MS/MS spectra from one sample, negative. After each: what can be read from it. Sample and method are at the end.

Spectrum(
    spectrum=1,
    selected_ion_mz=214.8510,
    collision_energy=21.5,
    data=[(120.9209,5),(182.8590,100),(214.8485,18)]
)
Reads as inorganic or metal-containing ion. A better scan would help confirm this. (p = 0.78) The spectrum may be mixed. Retention 26.7 min.

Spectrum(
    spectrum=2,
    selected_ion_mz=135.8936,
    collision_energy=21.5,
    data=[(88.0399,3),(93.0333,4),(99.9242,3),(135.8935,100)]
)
Reads as inorganic or metal-containing ion. A better scan would help confirm this. (p = 0.78). Retention 26.7 min.

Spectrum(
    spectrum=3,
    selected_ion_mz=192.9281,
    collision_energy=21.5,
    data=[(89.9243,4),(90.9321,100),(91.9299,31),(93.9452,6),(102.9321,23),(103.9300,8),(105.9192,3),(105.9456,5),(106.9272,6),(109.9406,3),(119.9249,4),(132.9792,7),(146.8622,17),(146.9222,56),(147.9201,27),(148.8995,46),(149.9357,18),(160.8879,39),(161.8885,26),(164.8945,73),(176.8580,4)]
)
Reads as inorganic or metal-containing ion. (p = 0.80). Retention 26.7 min.

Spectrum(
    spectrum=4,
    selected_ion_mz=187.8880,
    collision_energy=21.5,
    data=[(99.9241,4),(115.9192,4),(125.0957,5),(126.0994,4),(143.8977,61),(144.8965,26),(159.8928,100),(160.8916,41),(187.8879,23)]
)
Reads as inorganic or metal-containing ion. (p = 0.80). Retention 26.8 min.

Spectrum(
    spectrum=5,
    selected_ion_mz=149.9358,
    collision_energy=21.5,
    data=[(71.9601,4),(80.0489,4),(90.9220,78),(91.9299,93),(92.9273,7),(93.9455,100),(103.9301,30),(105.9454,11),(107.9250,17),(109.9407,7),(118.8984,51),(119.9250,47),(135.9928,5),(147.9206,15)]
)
Reads as inorganic or metal-containing ion. (p = 0.80). Retention 26.8 min.

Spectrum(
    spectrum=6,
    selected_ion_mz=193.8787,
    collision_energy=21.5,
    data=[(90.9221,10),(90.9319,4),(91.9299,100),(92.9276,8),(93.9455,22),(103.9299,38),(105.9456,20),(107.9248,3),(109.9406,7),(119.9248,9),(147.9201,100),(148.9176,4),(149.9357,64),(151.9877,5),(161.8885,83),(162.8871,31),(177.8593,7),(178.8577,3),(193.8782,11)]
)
Reads as inorganic or metal-containing ion. (p = 0.80) The spectrum may be mixed. Retention 26.7 min.

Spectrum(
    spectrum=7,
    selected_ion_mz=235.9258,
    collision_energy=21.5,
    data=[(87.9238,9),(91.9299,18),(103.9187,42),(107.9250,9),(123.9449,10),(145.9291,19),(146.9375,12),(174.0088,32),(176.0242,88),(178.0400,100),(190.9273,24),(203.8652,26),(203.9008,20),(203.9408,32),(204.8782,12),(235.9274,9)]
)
Reads as inorganic or metal-containing ion. (p = 0.80). Retention 26.7 min.

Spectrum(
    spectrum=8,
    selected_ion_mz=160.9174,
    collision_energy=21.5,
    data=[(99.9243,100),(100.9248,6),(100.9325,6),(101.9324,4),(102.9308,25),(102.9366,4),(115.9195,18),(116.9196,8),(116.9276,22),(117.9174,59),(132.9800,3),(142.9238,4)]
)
Reads as inorganic or metal-containing ion. (p = 0.80) The spectrum may be mixed. Retention 26.8 min.

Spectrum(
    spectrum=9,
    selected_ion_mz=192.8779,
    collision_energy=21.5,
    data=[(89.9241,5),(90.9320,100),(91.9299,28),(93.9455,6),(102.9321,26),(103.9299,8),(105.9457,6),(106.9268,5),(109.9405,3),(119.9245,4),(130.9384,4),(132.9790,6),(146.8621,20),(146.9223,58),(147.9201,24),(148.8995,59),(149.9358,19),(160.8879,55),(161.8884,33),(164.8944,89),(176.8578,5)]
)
Reads as inorganic or metal-containing ion. (p = 0.80) The spectrum may be mixed. Retention 26.8 min.

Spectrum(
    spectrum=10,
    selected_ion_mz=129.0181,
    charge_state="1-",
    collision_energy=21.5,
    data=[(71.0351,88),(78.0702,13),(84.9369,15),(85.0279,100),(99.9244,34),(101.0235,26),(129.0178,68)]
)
Reads as inorganic or metal-containing ion. A better scan would help confirm this. (p = 0.78) The spectrum may be mixed. Retention 26.7 min.

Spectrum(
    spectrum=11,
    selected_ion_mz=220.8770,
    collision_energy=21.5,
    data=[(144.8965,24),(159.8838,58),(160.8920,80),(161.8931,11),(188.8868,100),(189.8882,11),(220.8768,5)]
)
Reads as inorganic or metal-containing ion. (p = 0.80). Retention 26.8 min.

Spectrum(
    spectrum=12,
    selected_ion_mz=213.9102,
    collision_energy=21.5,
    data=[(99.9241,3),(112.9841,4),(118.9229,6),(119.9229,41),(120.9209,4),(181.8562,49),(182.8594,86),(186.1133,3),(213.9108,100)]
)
Reads as inorganic or metal-containing ion. (p = 0.80). Retention 26.7 min.

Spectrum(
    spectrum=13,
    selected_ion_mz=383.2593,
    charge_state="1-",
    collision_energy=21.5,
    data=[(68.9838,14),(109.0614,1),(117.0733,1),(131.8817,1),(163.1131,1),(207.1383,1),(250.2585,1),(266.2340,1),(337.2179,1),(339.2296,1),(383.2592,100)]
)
C25H35O3-; most likely C25H36O3 as [M-H]-. No structure assigned. Retention 26.7 min.

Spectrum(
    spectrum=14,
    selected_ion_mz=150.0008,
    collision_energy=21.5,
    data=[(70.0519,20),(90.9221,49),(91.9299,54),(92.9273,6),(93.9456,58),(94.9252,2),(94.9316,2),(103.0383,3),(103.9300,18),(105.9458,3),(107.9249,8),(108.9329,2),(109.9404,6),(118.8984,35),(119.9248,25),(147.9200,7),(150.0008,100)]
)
Reads as inorganic or metal-containing ion. (p = 0.80) The spectrum may be mixed. Retention 26.7 min.

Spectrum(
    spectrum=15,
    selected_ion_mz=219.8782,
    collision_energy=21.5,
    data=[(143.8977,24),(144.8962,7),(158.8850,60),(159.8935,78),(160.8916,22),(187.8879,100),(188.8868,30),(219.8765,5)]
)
Reads as inorganic or metal-containing ion. (p = 0.80). Retention 26.8 min.

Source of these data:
Species: Solanum lycopersicum
Acquired on: Thermo Q Exactive Plus Orbitrap
Treatment: control (no waterlogging)
Method: C30 reversed phase, negative mode
Material: roots
Strain: Moneymaker
Extract: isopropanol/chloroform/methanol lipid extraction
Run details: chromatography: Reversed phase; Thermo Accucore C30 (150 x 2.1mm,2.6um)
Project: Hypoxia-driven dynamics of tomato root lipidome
